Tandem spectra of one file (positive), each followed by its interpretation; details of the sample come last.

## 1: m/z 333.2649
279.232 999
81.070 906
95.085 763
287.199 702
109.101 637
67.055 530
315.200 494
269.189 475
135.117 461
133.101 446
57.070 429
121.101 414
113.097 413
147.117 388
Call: Ion C18H37O5+, likely [M+H]+ of C18H36O5; structure open. Class: Fatty Acyls. Observed at 4.5 min.
Peaks: 57.070 = C4H9+ | 67.055 = C5H7+ | 81.070 = C6H9+ | 95.085 = C7H11+ | 109.101 = C8H13+ | 121.101 = C9H13+ | 133.101 = C10H13+ | 135.117 = C10H15+ | 147.117 = C11H15+ | 279.232 = C18H31O2+

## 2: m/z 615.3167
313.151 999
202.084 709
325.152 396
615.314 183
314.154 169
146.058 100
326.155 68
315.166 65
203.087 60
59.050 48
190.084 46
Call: Likely Urobilinogen, CCC1=C(C)C(Cc2[nH]c(Cc3[nH]c(CC4NC(=O)C(C)=C4CC)c(C)c3CCC(=O)O)c(CCC(=O)O)c2C)NC1=O (C33H44N4O6, [M+Na]+). Observed at 4.5 min.
Peaks: 59.050 = C3H7O+ | 146.058 = C7H9NNaO+ | 190.084 = C9H13NNaO2+ | 202.084 = C10H13NNaO2+ | 615.314 = C33H44N4NaO6+ precursor
Structure candidates for C33H44N4O6 [M+Na]+, most likely first: 0.73 Urobilinogen, CCC1=C(C)C(Cc2[nH]c(Cc3[nH]c(CC4NC(=O)C(C)=C4CC)c(C)c3CCC(=O)O)c(CCC(=O)O)c2C)NC1=O | 0.08 CCC1=C(C)C(Cc2[nH]c(Cc3[nH]c(CC4NC(=O)C(CC)=C4C)c(C)c3CCC(=O)O)c(CCC(=O)O)c2C)NC1=O | 0.19 none of these

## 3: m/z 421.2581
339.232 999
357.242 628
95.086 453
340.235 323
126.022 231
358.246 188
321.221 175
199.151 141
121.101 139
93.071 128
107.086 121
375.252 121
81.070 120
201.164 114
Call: Ion C24H37O6+, likely [M+H]+ of C24H36O6; structure open. Class: Steroids and steroid derivatives. Observed at 4.5 min.
Peaks: 81.070 = C6H9+ | 93.071 = C7H9+ | 95.086 = C7H11+ | 107.086 = C8H11+ | 121.101 = C9H13+ | 201.164 = C15H21+ | 321.221 = C23H29O+ | 339.232 = C23H31O2+ | 357.242 = C23H33O3+ | 375.252 = C23H35O4+

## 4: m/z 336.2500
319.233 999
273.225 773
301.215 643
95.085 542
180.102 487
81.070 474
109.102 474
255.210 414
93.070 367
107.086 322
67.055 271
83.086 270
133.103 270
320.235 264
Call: Losses from the precursor: H2O + NH3 to 301.215. By mass alone: 107.086 C8H11+, 95.085 C7H11+, 93.070 C7H9+, 83.086 C6H11+, 81.070 C6H9+, 67.055 C5H7+. No formula scored well. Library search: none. Observed at 4.5 min.

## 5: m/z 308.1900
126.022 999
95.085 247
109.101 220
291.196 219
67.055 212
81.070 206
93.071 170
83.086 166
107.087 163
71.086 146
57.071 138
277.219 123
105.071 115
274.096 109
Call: Ion C14H30NO4S+, likely [M+H]+ of C14H29NO4S; structure open. Class: Fatty Acyls. Observed at 4.5 min.
Peaks: 57.071 = C4H9+ | 67.055 = C5H7+ | 71.086 = C5H11+ | 81.070 = C6H9+ | 83.086 = C6H11+ | 93.071 = C7H9+ | 95.085 = C7H11+ | 105.071 = C8H9+ | 109.101 = C8H13+ | 126.022 = C2H8NO3S+
Structure candidates for C14H29NO4S [M+H]+, most likely first: 0.20 Tau-C12:0, CCCCCCCCCCCC(=O)NCCS(=O)(=O)O | 0.80 none of these

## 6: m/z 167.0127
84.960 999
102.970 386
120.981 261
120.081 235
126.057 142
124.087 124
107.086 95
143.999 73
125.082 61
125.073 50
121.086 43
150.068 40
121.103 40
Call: Probably not a sample metabolite as such: calcium adduct ion, CaC5H7N2O2+. A better scan would help confirm this. Observed at 4.5 min.

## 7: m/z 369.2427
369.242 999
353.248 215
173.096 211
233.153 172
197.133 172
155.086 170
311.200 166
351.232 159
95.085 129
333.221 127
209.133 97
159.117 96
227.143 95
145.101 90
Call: Composition C24H33O3+; not identified further. Observed at 4.6 min.
Peaks: 95.085 = C7H11+ | 145.101 = C11H13+ | 155.086 = C12H11+ | 159.117 = C12H15+ | 173.096 = C12H13O+ | 197.133 = C15H17+ | 209.133 = C16H17+ | 227.143 = C16H19O+ | 233.153 = C15H21O2+ | 311.200 = C21H27O2+ | 333.221 = C24H29O+ | 351.232 = C24H31O2+ | 369.242 = C24H33O3+ precursor

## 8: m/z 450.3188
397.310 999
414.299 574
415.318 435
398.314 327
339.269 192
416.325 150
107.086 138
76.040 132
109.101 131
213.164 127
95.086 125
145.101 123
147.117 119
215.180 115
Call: Composition C26H44NO5+; not identified further. Class: Steroids and steroid derivatives. Observed at 4.6 min.
Peaks: 76.040 = C2H6NO2+ | 95.086 = C7H11+ | 107.086 = C8H11+ | 109.101 = C8H13+ | 145.101 = C11H13+ | 147.117 = C11H15+ | 213.164 = C16H21+ | 215.180 = C16H23+ | 339.269 = C24H35O+ | 414.299 = C26H40NO3+

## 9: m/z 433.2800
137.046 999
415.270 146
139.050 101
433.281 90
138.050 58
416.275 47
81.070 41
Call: Tentative composition C23H37N4O4+. Observed at 4.6 min.
Peaks: 81.070 = C6H9+ | 137.046 = C5H5N4O+ | 415.270 = C23H35N4O3+ | 433.281 = C23H37N4O4+ precursor

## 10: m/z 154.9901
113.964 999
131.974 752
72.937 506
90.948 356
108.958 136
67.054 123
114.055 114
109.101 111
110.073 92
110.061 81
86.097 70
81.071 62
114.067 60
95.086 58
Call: Likely inorganic or metal-containing ion. Observed at 4.6 min.

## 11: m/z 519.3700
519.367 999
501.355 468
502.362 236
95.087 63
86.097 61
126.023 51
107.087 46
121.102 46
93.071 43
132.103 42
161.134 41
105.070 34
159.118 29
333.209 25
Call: By mass alone: 159.118 C12H15+, 107.087 C8H11+, 105.070 C8H9+, 95.087 C7H11+, 93.071 C7H9+, 86.097 C5H12N+. No formula scored well. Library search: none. Observed at 4.6 min.

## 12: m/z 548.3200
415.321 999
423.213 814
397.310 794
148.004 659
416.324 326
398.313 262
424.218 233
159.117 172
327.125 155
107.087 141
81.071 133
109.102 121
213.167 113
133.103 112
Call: By mass alone: 159.117 C12H15+, 109.102 C8H13+, 107.087 C8H11+, 81.071 C6H9+. No formula scored well. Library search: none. Observed at 4.6 min.

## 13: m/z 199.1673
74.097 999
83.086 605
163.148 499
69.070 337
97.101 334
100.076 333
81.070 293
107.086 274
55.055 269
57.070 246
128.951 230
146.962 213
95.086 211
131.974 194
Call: No formula scored well. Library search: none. Observed at 4.6 min.

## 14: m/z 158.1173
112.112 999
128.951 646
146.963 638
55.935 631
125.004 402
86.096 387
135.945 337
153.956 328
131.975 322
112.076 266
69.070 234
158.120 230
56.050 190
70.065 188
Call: Ion C8H16NO2+, likely [M+H]+ of C8H15NO2; structure open. Some main peaks are unassigned, so the spectrum may be mixed. Observed at 4.6 min.

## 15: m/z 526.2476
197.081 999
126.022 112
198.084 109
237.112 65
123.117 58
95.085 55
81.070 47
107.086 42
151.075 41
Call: By mass alone: 123.117 C9H15+, 95.085 C7H11+. No formula scored well. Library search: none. Observed at 4.6 min.

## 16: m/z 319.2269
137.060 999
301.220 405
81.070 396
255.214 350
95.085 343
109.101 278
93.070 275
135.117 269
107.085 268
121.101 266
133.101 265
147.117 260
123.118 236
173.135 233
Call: By mass alone: 147.117 C11H15+, 135.117 C10H15+, 133.101 C10H13+, 121.101 C9H13+, 109.101 C8H13+, 107.085 C8H11+, 95.085 C7H11+, 93.070 C7H9+, 81.070 C6H9+. No formula scored well. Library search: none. Observed at 4.6 min.

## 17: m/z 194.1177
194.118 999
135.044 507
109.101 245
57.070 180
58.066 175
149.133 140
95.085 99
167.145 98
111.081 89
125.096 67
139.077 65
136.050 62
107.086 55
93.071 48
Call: [M]+ of C11H16NO2; a weak lead is (4-carboxyphenyl)methyl-trimethylazanium, C[N+](C)(C)Cc1ccc(C(=O)O)cc1 or something close to it. Observed at 4.7 min.
Peaks: 57.070 = C4H9+ | 58.066 = C3H8N+ | 93.071 = C7H9+ | 95.085 = C7H11+ | 107.086 = C8H11+ | 109.101 = C8H13+ | 111.081 = C7H11O+ | 125.096 = C8H13O+ | 135.044 = C8H7O2+ | 194.118 = C11H16NO2+ precursor
Structure candidates for C11H16NO2 [M]+, most likely first: 0.28 (4-carboxyphenyl)methyl-trimethylazanium, C[N+](C)(C)Cc1ccc(C(=O)O)cc1 | 0.72 none of these

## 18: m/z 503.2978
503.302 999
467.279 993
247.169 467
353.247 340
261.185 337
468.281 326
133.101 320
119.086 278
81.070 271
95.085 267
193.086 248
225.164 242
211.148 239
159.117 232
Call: Tentative composition C29H43O7+. A better scan would help confirm this. Observed at 4.7 min.
Peaks: 81.070 = C6H9+ | 95.085 = C7H11+ | 119.086 = C9H11+ | 133.101 = C10H13+ | 159.117 = C12H15+ | 193.086 = C11H13O3+ | 211.148 = C16H19+ | 225.164 = C17H21+ | 247.169 = C16H23O2+ | 261.185 = C17H25O2+ | 353.247 = C24H33O2+ | 467.279 = C29H39O5+ | 503.302 = C29H43O7+ precursor

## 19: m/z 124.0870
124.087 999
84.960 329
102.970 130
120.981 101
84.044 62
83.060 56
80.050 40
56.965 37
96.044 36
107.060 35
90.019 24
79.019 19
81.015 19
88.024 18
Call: Tentative composition C6H10N3+. The call may need more than this one scan. Observed at 4.7 min.

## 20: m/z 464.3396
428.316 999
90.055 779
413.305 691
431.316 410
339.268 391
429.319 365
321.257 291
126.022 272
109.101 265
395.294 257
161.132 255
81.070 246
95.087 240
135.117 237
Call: [M+H]+ of C27H45NO5; a weak lead is Ala-DCA, CC(NC(=O)CCC(C)C1CCC2C3CCC4CC(O)CCC4(C)C3CC(O)C12C)C(=O)O or something close to it. Class: Steroids and steroid derivatives. Observed at 4.7 min.
Peaks: 81.070 = C6H9+ | 90.055 = C3H8NO2+ | 95.087 = C7H11+ | 109.101 = C8H13+ | 135.117 = C10H15+ | 161.132 = C12H17+ | 321.257 = C24H33+ | 339.268 = C24H35O+ | 428.316 = C27H42NO3+

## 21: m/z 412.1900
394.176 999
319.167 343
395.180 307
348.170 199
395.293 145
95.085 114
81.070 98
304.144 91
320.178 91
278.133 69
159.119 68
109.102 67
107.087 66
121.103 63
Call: By mass alone: 107.087 C8H11+, 95.085 C7H11+, 81.070 C6H9+. No formula scored well. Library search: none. Observed at 4.7 min.

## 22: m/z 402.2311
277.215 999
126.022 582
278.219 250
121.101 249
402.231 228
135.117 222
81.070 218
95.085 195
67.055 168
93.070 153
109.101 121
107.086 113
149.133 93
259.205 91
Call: Tentatively the lipid FA 18:3;O amide of taurine (C20H35NO5S, [M+H]+). Observed at 4.7 min.
Peaks: 67.055 = C5H7+ | 81.070 = C6H9+ | 93.070 = C7H9+ | 95.085 = C7H11+ | 107.086 = C8H11+ | 109.101 = C8H13+ | 121.101 = C9H13+ | 126.022 = C2H8NO3S+ | 135.117 = C10H15+ | 149.133 = C11H17+ | 259.205 = C18H27O+ | 277.215 = C18H29O2+ | 402.231 = C20H36NO5S+ precursor

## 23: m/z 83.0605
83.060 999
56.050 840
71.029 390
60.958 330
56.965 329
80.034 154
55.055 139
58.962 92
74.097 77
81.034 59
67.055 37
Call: Composition C4H7N2+; not identified further. A better scan would help confirm this. Observed at 4.7 min.

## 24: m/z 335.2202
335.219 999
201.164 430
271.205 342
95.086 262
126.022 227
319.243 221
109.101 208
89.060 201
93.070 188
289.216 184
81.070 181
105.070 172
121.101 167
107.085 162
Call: Losses from the precursor: CH2O2 to 289.216, CH2O2 + H2O to 271.205. By mass alone: 121.101 C9H13+, 109.101 C8H13+, 107.085 C8H11+, 105.070 C8H9+, 95.086 C7H11+, 93.070 C7H9+, 89.060 C4H9O2+, 81.070 C6H9+. Commonly read as 89.060 (polyethylene glycol unit), though other structures fit. Formula candidates: C20H31O4+ (score 0.34, explains 72%). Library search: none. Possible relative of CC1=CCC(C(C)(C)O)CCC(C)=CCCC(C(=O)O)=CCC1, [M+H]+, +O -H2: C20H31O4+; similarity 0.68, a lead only. Observed at 4.8 min.

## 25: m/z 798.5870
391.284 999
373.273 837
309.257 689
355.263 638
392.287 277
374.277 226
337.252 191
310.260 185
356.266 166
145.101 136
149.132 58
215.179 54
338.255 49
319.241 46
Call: [2M+NH4]+ of C24H38O4; probably 12-Ketolithocholic acid, CC(CCC(=O)O)C1CCC2C3CCC4CC(O)CCC4(C)C3CC(=O)C12C or a near isomer. Class: Steroids and steroid derivatives. This ion alone may not settle the call. Observed at 4.8 min.
Peaks: 145.101 = C11H13+ | 149.132 = C11H17+ | 215.179 = C16H23+ | 309.257 = C23H33+ | 319.241 = C24H31+ | 337.252 = C24H33O+ | 355.263 = C24H35O2+ | 373.273 = C24H37O3+ | 391.284 = C24H39O4+

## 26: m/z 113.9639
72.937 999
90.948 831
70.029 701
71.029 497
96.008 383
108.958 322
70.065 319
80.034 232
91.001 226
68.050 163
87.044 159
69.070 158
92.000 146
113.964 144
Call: Probably not a sample metabolite as such: iron adduct ion, FeC2H4NO+. Observed at 4.8 min.

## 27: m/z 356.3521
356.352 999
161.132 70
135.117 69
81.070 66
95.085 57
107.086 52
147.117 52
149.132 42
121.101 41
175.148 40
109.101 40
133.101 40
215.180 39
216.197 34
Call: Tentative composition C22H46NO2+. Observed at 4.9 min.
Peaks: 81.070 = C6H9+ | 95.085 = C7H11+ | 107.086 = C8H11+ | 109.101 = C8H13+ | 121.101 = C9H13+ | 133.101 = C10H13+ | 135.117 = C10H15+ | 147.117 = C11H15+ | 149.132 = C11H17+ | 161.132 = C12H17+ | 175.148 = C13H19+ | 216.197 = C12H26NO2+ | 356.352 = C22H46NO2+ precursor

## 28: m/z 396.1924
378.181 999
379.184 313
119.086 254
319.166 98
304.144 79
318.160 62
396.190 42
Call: Tentative composition C22H26N3O4+. Observed at 4.9 min.
Peaks: 119.086 = C9H11+ | 304.144 = C19H18N3O+ | 318.160 = C20H20N3O+ | 319.166 = C17H23N2O4+ | 378.181 = C22H24N3O3+ | 396.190 = C22H26N3O4+ precursor

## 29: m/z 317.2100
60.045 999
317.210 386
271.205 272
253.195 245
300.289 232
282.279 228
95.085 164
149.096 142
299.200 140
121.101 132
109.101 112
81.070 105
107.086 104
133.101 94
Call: Ion C20H29O3+, likely [M+H]+ of C20H28O3; structure open. Observed at 4.9 min.

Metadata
Source: Mus musculus
Instrument: Q Exactive
Study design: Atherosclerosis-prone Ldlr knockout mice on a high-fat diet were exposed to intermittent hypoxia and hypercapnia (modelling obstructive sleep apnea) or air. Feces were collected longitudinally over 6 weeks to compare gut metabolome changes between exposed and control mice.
Sample: method: RPLC positive mode Q Exactive; treatment: air (control); health: healthy; material: feces; medium: high-fat diet; genotype: Ldlr knockout; time: age 15 weeks
Title: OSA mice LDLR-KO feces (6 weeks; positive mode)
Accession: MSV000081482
